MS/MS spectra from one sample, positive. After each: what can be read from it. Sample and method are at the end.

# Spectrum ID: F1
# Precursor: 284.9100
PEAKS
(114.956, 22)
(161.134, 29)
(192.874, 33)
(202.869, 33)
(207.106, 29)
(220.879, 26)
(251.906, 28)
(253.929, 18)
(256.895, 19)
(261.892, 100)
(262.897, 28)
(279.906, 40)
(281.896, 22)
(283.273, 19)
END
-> Likely inorganic or metal-containing ion. Confidence 0.65. Observed at 453 s.

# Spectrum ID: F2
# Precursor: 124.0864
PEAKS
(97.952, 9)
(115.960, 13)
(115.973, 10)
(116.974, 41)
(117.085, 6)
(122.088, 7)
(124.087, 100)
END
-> Likely inorganic or metal-containing ion. Confidence 0.80. Observed at 454 s.

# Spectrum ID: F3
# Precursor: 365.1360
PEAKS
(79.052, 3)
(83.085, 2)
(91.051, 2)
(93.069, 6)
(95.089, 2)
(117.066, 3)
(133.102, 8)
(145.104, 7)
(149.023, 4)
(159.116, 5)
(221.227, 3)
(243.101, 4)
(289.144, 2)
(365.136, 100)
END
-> Ion formula probably C20H22NaO5+. Observed at 455 s.

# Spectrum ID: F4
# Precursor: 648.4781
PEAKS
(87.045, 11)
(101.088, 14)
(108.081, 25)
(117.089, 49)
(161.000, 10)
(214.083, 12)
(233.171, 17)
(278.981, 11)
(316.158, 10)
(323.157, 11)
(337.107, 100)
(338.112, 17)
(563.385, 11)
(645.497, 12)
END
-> By mass alone: 108.081 C7H10N+. No confident formula. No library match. Observed at 461 s.

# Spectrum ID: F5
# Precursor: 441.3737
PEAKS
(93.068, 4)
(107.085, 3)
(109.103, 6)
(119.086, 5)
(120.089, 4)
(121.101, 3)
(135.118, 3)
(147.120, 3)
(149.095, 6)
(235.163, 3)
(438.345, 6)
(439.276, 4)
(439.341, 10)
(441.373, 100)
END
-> Ion formula probably C30H49O2+. This scan alone may not settle the call. Observed at 465 s.

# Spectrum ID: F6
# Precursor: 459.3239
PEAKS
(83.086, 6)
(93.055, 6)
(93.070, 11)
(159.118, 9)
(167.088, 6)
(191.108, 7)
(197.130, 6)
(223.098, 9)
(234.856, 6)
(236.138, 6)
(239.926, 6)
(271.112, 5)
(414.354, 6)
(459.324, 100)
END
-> Ion formula C30H44NaO2+; adduct and structure open. This ion alone may not settle the call. Observed at 465 s.

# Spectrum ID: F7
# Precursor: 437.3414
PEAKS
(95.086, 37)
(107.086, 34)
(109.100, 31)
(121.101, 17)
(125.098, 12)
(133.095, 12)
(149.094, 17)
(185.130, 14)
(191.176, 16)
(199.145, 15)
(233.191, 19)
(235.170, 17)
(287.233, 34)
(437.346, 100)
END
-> By mass alone: 121.101 C9H13+, 109.100 C8H13+, 95.086 C7H11+. No confident formula. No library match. Observed at 466 s.

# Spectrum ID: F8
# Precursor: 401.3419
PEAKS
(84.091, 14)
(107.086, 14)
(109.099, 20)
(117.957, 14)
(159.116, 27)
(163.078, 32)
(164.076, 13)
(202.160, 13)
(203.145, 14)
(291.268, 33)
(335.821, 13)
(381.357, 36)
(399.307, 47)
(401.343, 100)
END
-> By mass alone: 159.116 C12H15+, 107.086 C8H11+. No confident formula. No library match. Observed at 470 s.

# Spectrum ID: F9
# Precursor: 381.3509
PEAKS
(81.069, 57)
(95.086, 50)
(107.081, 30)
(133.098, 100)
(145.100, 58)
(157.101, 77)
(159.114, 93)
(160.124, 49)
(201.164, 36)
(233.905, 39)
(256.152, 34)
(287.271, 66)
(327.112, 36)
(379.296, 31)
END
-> By mass alone: 157.101 C12H13+, 107.081 C3H11N2O2+, 81.069 C6H9+. No confident formula. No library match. Observed at 470 s.

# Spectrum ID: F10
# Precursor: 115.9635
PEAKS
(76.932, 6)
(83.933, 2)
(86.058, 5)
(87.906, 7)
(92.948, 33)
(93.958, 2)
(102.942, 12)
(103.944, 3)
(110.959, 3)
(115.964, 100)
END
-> Likely inorganic or metal-containing ion. Confidence 0.80. Observed at 470 s.

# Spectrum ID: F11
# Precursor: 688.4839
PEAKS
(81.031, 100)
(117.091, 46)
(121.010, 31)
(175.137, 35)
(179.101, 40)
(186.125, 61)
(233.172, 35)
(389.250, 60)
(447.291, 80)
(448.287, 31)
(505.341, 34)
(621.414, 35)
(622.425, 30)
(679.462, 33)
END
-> By mass alone: 117.091 C6H13O2+. No confident formula. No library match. Observed at 470 s.

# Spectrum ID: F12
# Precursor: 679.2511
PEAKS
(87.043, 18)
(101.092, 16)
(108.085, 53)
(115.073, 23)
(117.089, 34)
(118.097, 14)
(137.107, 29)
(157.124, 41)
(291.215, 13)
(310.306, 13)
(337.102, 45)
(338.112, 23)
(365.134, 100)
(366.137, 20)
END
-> Ion formula probably C36H35N6O8+. Confidence 0.57. Observed at 472 s.
Fragment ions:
- 118.097: C4H12N3O+
- 137.107: C8H13N2+
- 338.112: C18H16N3O4+

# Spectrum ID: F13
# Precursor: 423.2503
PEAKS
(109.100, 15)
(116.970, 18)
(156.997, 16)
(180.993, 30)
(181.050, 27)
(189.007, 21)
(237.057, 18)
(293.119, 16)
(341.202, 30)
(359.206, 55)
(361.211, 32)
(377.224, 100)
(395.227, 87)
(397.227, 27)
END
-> Ion formula probably C20H40O7P+. Some main peaks are unassigned, so the spectrum may be mixed. Observed at 473 s.

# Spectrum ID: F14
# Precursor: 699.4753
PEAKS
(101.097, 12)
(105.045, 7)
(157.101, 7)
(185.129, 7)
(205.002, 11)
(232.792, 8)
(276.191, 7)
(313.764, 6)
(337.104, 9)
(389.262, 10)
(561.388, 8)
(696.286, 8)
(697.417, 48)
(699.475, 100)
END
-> By mass alone: 157.101 C12H13+, 105.045 C6H5N2+. No confident formula. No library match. Observed at 473 s.

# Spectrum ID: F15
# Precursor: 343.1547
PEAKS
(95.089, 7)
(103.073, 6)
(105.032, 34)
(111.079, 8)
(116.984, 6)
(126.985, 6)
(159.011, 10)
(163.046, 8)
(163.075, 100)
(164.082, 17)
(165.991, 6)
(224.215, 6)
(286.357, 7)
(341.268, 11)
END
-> [M+H]+ of C20H22O5; probably Di(propylene glycol) dibenzoate, CC(COCC(C)OC(=O)c1ccccc1)OC(=O)c1ccccc1 or a near isomer. Confidence 0.74. Observed at 474 s.
Fragment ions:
- 105.032: C7H5O+
- 163.075: C10H11O2+
- 164.082: C10H12O2+•
Candidates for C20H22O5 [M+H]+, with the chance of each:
- 45% Di(propylene glycol) dibenzoate, CC(COCC(C)OC(=O)c1ccccc1)OC(=O)c1ccccc1
- 6% 2-(2-benzoyloxypropoxy)propyl benzoate, CC(COC(=O)c1ccccc1)OCC(C)OC(=O)c1ccccc1
- 4% 3-(3-benzoyloxypropoxy)propyl benzoate, O=C(OCCCOCCCOC(=O)c1ccccc1)c1ccccc1
- 45% something else

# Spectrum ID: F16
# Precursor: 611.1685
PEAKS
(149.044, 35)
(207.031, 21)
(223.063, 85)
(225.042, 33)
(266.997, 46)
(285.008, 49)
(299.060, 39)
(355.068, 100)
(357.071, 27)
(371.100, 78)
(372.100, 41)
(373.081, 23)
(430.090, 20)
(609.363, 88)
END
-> By mass alone: 149.044 C5H9O5+. No confident formula. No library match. Observed at 476 s.

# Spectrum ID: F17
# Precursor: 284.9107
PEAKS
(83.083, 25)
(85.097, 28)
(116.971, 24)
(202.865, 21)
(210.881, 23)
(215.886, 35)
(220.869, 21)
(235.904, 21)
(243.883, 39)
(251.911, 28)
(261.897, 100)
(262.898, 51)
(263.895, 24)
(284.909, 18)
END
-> Likely inorganic or metal-containing ion. Confidence 0.65. Observed at 476 s.

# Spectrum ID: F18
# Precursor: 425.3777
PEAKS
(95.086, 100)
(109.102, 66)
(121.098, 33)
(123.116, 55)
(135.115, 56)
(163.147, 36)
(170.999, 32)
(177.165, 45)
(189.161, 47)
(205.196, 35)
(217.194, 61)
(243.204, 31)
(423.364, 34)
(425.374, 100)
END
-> Ion formula C30H49O+; adduct and structure open. Observed at 477 s.

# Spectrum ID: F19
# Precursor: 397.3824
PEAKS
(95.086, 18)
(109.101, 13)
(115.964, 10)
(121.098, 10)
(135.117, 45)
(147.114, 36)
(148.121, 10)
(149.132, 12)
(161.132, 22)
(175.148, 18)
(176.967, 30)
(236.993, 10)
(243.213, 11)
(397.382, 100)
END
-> Ion formula C29H49+; adduct and structure open. Observed at 479 s.

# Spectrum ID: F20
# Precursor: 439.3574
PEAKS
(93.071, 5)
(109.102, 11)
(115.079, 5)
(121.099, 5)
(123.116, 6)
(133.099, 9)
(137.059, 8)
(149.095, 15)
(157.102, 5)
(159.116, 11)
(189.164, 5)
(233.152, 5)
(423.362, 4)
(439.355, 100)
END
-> Ion formula C30H47O2+; adduct and structure open. Observed at 479 s.

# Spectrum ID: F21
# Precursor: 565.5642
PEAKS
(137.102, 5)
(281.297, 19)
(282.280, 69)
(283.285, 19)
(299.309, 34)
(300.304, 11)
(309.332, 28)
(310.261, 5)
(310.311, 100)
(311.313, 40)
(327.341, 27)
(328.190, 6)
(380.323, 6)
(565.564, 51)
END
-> Ion formula probably C36H73N2O2+. This scan alone may not settle the call. Observed at 479 s.

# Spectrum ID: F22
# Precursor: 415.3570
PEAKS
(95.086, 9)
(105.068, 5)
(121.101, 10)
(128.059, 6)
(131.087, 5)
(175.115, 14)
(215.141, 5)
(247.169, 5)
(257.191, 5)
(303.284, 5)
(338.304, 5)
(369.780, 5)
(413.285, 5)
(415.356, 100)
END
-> Ion formula probably C28H47O2+. Observed at 484 s.

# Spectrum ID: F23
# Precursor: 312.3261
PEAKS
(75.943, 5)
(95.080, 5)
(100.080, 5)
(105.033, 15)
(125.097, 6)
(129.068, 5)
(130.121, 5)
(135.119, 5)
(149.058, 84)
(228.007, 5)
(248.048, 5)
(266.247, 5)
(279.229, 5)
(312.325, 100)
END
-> Ion formula C20H42NO+; adduct and structure open. This scan alone may not settle the call. Observed at 486 s.

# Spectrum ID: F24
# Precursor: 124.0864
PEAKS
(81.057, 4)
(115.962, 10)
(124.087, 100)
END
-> Ion formula C6H10N3+; adduct and structure open. This scan alone may not settle the call. Observed at 487 s.

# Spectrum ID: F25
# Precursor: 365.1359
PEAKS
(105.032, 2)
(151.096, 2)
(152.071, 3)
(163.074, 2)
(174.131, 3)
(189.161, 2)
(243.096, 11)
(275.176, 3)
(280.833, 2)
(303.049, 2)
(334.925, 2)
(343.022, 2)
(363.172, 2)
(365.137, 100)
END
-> Ion formula probably C20H22NaO5+. This ion alone may not settle the call. Observed at 487 s.

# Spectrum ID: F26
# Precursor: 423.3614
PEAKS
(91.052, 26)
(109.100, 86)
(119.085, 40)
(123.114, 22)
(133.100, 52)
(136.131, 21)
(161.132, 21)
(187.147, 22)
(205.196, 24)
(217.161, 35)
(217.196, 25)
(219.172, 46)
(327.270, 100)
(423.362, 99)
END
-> Ion formula C30H47O+; adduct and structure open. This scan alone may not settle the call. Observed at 487 s.

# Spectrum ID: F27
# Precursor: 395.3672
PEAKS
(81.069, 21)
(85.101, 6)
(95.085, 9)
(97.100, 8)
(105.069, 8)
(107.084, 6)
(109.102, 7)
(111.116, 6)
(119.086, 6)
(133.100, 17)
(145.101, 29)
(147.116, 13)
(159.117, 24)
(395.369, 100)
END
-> By mass alone: 147.116 C11H15+, 145.101 C11H13+, 133.100 C10H13+, 119.086 C9H11+, 111.116 C8H15+, 105.069 C8H9+, 95.085 C7H11+, 85.101 C6H13+, 81.069 C6H9+. No confident formula. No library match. Observed at 488 s.

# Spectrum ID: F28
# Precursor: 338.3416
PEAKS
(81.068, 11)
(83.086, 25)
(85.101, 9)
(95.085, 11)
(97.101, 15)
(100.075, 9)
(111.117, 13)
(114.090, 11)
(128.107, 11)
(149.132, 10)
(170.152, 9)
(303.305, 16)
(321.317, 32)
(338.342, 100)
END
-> Ion formula C22H44NO+; adduct and structure open. Class: Fatty Acyls. Confidence 1.00. Observed at 489 s.
Fragment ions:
- 83.086: C6H11+
- 85.101: C6H13+
- 95.085: C7H11+
- 97.101: C7H13+
- 100.075: C5H10NO+
- 111.117: C8H15+
- 114.090: C6H12NO+
- 128.107: C7H14NO+
- 149.132: C11H17+
- 338.342: C22H44NO+ precursor

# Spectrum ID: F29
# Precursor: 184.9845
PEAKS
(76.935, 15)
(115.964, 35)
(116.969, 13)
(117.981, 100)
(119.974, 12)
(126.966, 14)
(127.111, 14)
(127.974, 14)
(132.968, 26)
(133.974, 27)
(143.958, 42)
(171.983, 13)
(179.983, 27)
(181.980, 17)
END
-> Likely inorganic or metal-containing ion. Confidence 0.65. Observed at 492 s.

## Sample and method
Source: Homo sapiens
Acquired on: maXis
Preparation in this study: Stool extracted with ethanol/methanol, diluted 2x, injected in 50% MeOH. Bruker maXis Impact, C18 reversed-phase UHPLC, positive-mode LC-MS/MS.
Extract: 90% EtOH
Treatment: antibiotic use within <6 months
Material: stool
Clinical group: vaginal birth
Study: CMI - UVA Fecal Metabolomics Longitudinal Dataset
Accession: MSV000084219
